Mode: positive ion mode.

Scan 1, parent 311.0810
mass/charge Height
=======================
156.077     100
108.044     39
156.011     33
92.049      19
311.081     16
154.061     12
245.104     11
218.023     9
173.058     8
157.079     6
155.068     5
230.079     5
[M+H]+ of C12H14N4O4S, probably Sulfadimethoxine, COc1cc(NS(=O)(=O)c2ccc(N)cc2)nc(OC)n1. Likely class: Benzene and substituted derivatives. Observed at 235 s.
Fragment ions: 311.081 C12H15N4O4S+ (precursor); 245.104 C12H13N4O2+; 218.023 C6H8N3O4S+ (*S(=O)(=O)Nc1cc(OC)nc(OC)n1); 156.077 C6H10N3O2+ (*Nc1cc(OC)nc(OC)n1); 156.011 C6H6NO2S+ (*S(=O)(=O)c1ccc(N)cc1); 154.061 C6H8N3O2+ (*Nc1cc(OC)nc(OC)n1); 108.044 C6H6NO+; 92.049 C6H6N+ (*c1ccc(N)cc1)
Structure candidates for C12H14N4O4S [M+H]+, most likely first: Sulfadimethoxine, COc1cc(NS(=O)(=O)c2ccc(N)cc2)nc(OC)n1: 0.79; sulphamoprine, COc1cc(OC)nc(NS(=O)(=O)c2ccc(N)cc2)n1: 0.09; Sulfadoxine, COc1ncnc(NS(=O)(=O)c2ccc(N)cc2)c1OC: 0.05; not listed: 0.07

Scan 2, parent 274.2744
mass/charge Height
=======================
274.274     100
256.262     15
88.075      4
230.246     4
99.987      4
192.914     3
C16H36NO2+; most likely C16H35NO2 as [M+H]+. No structure assigned. Observed at 315 s.
Fragment ions: 274.274 C16H36NO2+ (precursor); 256.262 C16H34NO+; 88.075 C4H10NO+
Structure candidates, most likely first: Palmitic acid, CCCCCCCCCCCCCCCC(=O)O as [M+NH4]+: 0.12; Lauryldiethanolamine, CCCCCCCCCCCCN(CCO)CCO as [M+H]+: 0.08; not listed: 0.80

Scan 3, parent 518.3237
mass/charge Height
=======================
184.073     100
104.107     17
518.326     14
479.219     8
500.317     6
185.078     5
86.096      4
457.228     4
C26H49NO7P+; most likely C26H48NO7P as [M+H]+. No structure assigned. Likely class: Glycerophospholipids. Observed at 357 s.
Fragment ions: 518.326 C26H49NO7P+ (precursor); 184.073 C5H15NO4P+; 104.107 C5H14NO+; 86.096 C5H12N+

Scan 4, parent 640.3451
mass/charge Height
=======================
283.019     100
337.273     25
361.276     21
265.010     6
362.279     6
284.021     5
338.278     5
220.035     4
Tentative composition C29H55NO12P+. A better scan would help confirm this. Observed at 358 s.

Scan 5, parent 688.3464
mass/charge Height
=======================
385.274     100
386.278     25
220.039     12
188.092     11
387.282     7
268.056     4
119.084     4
Tentative composition C33H55NO12P+. Observed at 361 s.
Fragment ions: 385.274 C25H37O3+; 188.092 C8H14NO4+
Structure candidates for C33H54NO12P [M+H]+, most likely first: CCC=CCC=CCC=CCC=CCC=CCC=CCCC(=O)OC(CO)COP(=O)(O)OCCNCC1(O)OCC(O)C(O)C1O: 0.33; CCC=CCC=CCC=CCC=CCC=CCC=CCCC(=O)OCC(O)COP(=O)(O)OCCNCC1(O)OCC(O)C(O)C1O: 0.14; not listed: 0.53

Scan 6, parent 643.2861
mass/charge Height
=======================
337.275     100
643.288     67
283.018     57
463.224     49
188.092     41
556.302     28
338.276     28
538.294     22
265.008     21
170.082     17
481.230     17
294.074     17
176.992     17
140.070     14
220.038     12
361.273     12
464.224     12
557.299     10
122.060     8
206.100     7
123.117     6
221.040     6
C29H49NaO12P+; most likely C29H49O12P as [M+Na]+. No structure assigned. Likely class: Glycerophospholipids. Observed at 366 s.
Fragment ions: 643.288 C29H49NaO12P+ (precursor); 463.224 C23H37NaO6P+; 361.273 C23H37O3+; 337.275 C21H37O3+; 294.074 C14H14O7+•; 283.018 C6H13NaO9P+; 265.008 C6H11NaO8P+; 176.992 C3H7NaO5P+; 123.117 C9H15+

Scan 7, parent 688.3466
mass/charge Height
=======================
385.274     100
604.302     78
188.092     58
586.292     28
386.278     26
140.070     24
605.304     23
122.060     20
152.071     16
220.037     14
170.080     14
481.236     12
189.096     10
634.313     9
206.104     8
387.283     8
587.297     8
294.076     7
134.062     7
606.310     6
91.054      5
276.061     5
Tentatively CCC=CCC=CCC=CCC=CCC=CCC=CCCC(=O)OC(CO)COP(=O)(O)OCCNCC1(O)OCC(O)C(O)C1O or a related isomer (C33H54NO12P, [M+H]+). Observed at 368 s.
Fragment ions: 634.313 C33H49NO9P+; 604.302 C32H47NO8P+; 586.292 C32H45NO7P+; 481.236 C25H38O7P+; 385.274 C25H37O3+; 294.076 C17H12NO4+; 220.037 C7H11NO5P+; 188.092 C8H14NO4+; 170.080 C8H12NO3+; 152.071 C8H10NO2+; 140.070 C7H10NO2+; 122.060 C7H8NO+; 91.054 C7H7+
Structure candidates for C33H54NO12P [M+H]+, most likely first: CCC=CCC=CCC=CCC=CCC=CCC=CCCC(=O)OC(CO)COP(=O)(O)OCCNCC1(O)OCC(O)C(O)C1O: 0.37; CCC=CCC=CCC=CCC=CCC=CCC=CCCC(=O)OCC(O)COP(=O)(O)OCCNCC1(O)OCC(O)C(O)C1O: 0.33; not listed: 0.30

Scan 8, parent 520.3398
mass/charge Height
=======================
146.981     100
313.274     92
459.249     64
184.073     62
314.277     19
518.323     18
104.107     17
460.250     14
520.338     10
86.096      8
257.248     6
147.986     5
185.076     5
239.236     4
Composition C26H51NO7P+; not identified further. Observed at 380 s.

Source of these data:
Organism: Mus musculus
Mass spectrometer: maXis
Preparation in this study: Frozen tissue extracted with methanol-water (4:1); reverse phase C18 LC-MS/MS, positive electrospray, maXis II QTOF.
Extract: methanol-water (4:1)
Sex: male
Latitude and longitude as deposited: 32.88 N, 117.23 W
Method: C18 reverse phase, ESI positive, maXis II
Medium: normal chow
Treatment: gavage of labeled Leu-CA
Material: liver
Project: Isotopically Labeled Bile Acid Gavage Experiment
Tags: bile acids, stable isotope labeling
